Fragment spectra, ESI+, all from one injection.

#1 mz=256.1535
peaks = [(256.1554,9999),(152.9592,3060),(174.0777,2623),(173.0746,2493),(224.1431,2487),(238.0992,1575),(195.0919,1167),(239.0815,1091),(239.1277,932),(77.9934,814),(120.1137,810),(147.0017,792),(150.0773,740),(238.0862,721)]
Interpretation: Best ion formula, uncertain: C13H22NO4+. A better scan would help confirm this. RT = 839 s

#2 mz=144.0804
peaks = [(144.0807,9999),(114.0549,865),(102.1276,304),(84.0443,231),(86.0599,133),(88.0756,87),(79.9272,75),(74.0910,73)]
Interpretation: Formula: undetermined. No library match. RT = 446 s

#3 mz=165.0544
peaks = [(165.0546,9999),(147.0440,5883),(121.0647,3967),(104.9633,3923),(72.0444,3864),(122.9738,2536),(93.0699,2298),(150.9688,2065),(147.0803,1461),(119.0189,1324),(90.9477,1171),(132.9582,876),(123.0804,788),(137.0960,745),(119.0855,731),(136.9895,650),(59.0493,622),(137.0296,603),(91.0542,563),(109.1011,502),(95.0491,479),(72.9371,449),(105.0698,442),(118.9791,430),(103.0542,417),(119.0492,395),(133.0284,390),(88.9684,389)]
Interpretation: Composition C9H9O3+; not identified further. RT = 759 s

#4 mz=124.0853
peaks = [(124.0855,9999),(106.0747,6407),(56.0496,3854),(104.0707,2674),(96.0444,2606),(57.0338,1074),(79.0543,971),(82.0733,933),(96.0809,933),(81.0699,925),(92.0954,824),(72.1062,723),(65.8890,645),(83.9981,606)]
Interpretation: Precursor loses H2O to 106.0747. Low-mass fragments fit 96.0809 C6H10N+, 81.0699 C6H9+, 79.0543 C6H7+, 56.0496 C3H6N+. Formula: undetermined. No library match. RT = 507 s

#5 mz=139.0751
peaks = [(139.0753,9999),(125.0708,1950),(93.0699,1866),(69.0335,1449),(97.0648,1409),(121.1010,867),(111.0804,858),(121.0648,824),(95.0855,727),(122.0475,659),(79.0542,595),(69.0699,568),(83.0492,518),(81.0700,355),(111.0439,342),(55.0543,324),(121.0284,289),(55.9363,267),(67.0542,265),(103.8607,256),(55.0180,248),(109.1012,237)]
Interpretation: Ion C8H11O2+, likely [M+H]+ of C8H10O2; structure open. Estimated probability 0.92. RT = 764 s.
Fragment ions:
- 55.0180 = C3H3O+ (loss of C5H8O)
- 55.0543 = C4H7+ (loss of C4H4O2)
- 67.0542 = C5H7+ (loss of C3H4O2)
- 69.0335 = C4H5O+ (loss of C4H6O)
- 69.0699 = C5H9+ (loss of C3H2O2)
- 79.0542 = C6H7+ (loss of C2H4O2)
- 81.0700 = C6H9+ (loss of C2H2O2)
- 83.0492 = C5H7O+ (loss of C3H4O)
- 93.0699 = C7H9+ (loss of CH2O2)
- 95.0855 = C7H11+ (loss of CO2)
- 97.0648 = C6H9O+ (loss of C2H2O)
- 111.0439 = C6H7O2+ (loss of C2H4)
- 111.0804 = C7H11O+ (loss of CO)
- 121.0648 = C8H9O+ (loss of H2O)
- 139.0753 = C8H11O2+ (precursor)

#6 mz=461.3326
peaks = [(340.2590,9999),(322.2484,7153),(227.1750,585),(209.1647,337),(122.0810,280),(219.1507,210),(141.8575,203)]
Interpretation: Formula candidates: C22H45N4O6+, score 0.14. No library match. RT = 710 s

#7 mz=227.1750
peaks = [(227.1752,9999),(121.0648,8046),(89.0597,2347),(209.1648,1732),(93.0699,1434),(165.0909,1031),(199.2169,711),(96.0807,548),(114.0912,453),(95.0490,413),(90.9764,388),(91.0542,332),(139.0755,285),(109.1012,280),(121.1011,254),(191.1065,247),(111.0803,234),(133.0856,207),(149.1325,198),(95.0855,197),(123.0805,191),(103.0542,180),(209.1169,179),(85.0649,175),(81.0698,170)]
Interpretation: Best ion formula, uncertain: C12H23N2O2+. This spectrum alone may not be enough to confirm it. Estimated probability 0.68. RT = 681 s.
Fragment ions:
- 91.0542 = C7H7+
- 93.0699 = C7H9+
- 95.0490 = C6H7O+
- 96.0807 = C6H10N+
- 114.0912 = C6H12NO+
- 121.0648 = C8H9O+
- 209.1648 = C12H21N2O+ (loss of H2O)
- 227.1752 = C12H23N2O2+ (precursor)

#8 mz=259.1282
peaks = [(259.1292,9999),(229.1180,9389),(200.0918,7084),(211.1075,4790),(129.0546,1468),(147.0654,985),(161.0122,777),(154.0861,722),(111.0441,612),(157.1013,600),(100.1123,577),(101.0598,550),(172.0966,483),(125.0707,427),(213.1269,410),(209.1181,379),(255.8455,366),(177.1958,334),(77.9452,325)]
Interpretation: Precursor loses CH2O to 229.1180. Formula candidates: C11H19N2O5+, score 0.65. Top candidate: [M+H]+ of C11H18N2O5. If C11H19N2O5+: fragments: 229.1180 C10H17N2O4+, 211.1075 C10H15N2O3+, 200.0918 C9H14NO4+, 172.0966 C8H14NO3+, 154.0861 C8H12NO2+, 147.0654 C6H11O4+, 129.0546 C6H9O3+, 125.0707 C6H9N2O+, 111.0441 C6H7O2+, 101.0598 C5H9O2+, 100.1123 C6H14N+. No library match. RT = 703 s

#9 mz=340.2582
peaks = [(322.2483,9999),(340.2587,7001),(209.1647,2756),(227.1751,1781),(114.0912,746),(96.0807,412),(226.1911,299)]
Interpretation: Likely O=C1CCCCCNC(=O)CCCCCNC(=O)CCCCCN1 (C18H33N3O3, [M+H]+). Class: Lactams. Estimated probability 0.74. RT = 434 s.
Fragment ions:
- 96.0807 = C6H10N+
- 114.0912 = C6H12NO+
- 209.1647 = C12H21N2O+
- 227.1751 = C12H23N2O2+
- 322.2483 = C18H32N3O2+ (loss of H2O)
- 340.2587 = C18H34N3O3+ (precursor)
Ranked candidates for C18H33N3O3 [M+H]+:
- O=C1CCCCCNC(=O)CCCCCNC(=O)CCCCCN1, p=0.74
- something else, p=0.26

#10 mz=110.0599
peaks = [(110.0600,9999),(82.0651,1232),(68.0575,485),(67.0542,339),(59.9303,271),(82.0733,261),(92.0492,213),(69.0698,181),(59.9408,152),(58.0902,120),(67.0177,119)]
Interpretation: Ion C6H8NO+, likely [M+H]+ of C6H7NO; structure open. Estimated probability 0.82. RT = 198 s.
Fragment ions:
- 67.0177 = C4H3O+ (loss of C2H5N)
- 67.0542 = C5H7+ (loss of HNCO)
- 82.0651 = C5H8N+ (loss of CO)
- 92.0492 = C6H6N+ (loss of H2O)
- 110.0600 = C6H8NO+ (precursor)

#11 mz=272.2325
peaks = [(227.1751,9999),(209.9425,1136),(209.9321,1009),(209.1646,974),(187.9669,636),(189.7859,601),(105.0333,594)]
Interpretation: Precursor loses C2H7N to 227.1751. Formula candidates: C14H30N3O2+, score 0.22. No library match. RT = 544 s

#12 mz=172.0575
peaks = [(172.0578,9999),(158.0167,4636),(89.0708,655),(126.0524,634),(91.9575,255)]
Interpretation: Composition C5H11NNaO4+; not identified further. This ion alone may not settle the call. RT = 105 s

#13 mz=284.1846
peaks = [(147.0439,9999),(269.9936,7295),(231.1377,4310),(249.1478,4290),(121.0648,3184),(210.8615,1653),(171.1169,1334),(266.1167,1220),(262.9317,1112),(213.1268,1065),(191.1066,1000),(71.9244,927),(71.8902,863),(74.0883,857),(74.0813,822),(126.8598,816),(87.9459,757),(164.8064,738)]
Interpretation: Best ion formula, uncertain: C15H26NO4+. Estimated probability 0.83. RT = 815 s.
Fragment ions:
- 121.0648 = C8H9O+
- 147.0439 = C9H7O2+
- 171.1169 = C13H15+
- 191.1066 = C12H15O2+ (loss of C3H11NO2)
- 213.1268 = C15H17O+ (loss of H9NO3)
- 231.1377 = C15H19O2+ (loss of 2 H2O + NH3)
- 249.1478 = C15H21O3+ (loss of H2O + NH3)
Ranked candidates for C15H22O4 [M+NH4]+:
- Pulchellin, C=C1C(=O)OC2CC(C)C3C(O)CC(O)C3(C)CC12, p=0.09
- Mukaadial, CC1(C)CCCC2(C)C1C(O)C=C(C=O)C2(O)C=O, p=0.06
- C=C1C(=O)OC2C1CCC(C)(O)C1CCC(C)(O)C21, p=0.04
- something else, p=0.81

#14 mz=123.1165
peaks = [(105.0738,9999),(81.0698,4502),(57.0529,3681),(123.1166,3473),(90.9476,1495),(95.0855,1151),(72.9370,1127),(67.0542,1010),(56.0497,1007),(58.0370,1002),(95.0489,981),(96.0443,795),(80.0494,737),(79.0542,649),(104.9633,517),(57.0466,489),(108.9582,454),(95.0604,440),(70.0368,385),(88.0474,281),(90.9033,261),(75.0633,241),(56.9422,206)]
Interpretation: Composition C9H15+; not identified further. RT = 128 s

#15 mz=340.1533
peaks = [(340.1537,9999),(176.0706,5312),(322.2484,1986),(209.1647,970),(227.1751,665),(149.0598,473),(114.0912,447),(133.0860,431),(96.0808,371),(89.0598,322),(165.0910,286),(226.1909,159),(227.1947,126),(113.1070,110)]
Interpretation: Likely Canadine, COc1ccc2c(c1OC)CN1CCc3cc4c(cc3C1C2)OCO4 or a close isomer (C20H21NO4, [M+H]+). Estimated probability 0.77. RT = 790 s.
Fragment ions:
- 96.0808 = C6H10N+
- 114.0912 = C6H12NO+
- 149.0598 = C9H9O2+
- 165.0910 = C10H13O2+
- 176.0706 = C10H10NO2+
- 340.1537 = C20H22NO4+ (precursor)
Ranked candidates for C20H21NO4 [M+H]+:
- COc1cc2c(cc1OC)CN1CCc3cc4c(cc3C1C2)OCO4, p=0.30
- Canadine, COc1ccc2c(c1OC)CN1CCc3cc4c(cc3C1C2)OCO4, p=0.27
- COc1ccc(OC)c2c1CC1c3cc4c(cc3CCN1C2)OCO4, p=0.08
- COc1cc2c(c(OC)c1)CN1CCc3cc4c(cc3C1C2)OCO4, p=0.08
- something else, p=0.27

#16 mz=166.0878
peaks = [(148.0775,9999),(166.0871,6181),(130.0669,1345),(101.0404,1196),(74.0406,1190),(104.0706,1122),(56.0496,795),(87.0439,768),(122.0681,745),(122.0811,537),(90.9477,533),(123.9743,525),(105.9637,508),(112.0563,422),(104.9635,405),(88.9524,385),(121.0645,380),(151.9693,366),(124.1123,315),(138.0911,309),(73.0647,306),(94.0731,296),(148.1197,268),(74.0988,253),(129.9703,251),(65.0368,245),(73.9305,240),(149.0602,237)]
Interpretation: Precursor loses H2O to 148.0775, 2 H2O to 130.0669. Low-mass fragments fit 104.0706 C4H10NO2+, 87.0439 C4H7O2+, 56.0496 C3H6N+. Formula: undetermined. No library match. RT = 428 s

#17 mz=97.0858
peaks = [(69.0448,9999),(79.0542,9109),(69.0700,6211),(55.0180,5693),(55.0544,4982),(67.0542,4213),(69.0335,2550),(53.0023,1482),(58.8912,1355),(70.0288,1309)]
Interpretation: Formula: undetermined. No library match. RT = 649 s

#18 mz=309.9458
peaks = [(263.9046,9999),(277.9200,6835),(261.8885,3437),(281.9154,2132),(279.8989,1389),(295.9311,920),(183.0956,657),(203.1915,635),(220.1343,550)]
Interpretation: Precursor loses C2H4 to 281.9154, CH4O to 277.9200, C2H6O to 263.9046. Formula candidates: C9H10BrClNO4+, score 0.10. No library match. RT = 116 s

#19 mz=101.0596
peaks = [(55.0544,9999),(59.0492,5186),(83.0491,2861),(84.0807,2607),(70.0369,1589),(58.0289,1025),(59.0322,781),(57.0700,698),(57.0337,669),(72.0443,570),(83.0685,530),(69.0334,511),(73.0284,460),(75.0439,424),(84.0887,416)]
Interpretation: Precursor loses H2O to 83.0491, C2H2O to 59.0492, CH2O2 to 55.0544. Low-mass fragments fit 72.0443 C3H6NO+, 59.0492 C3H7O+, 58.0289 C2H4NO+, 57.0700 C4H9+, 57.0337 C3H5O+, 55.0544 C4H7+. Formula: undetermined. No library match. RT = 203 s

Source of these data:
Instrument: Q Exactive HF
Run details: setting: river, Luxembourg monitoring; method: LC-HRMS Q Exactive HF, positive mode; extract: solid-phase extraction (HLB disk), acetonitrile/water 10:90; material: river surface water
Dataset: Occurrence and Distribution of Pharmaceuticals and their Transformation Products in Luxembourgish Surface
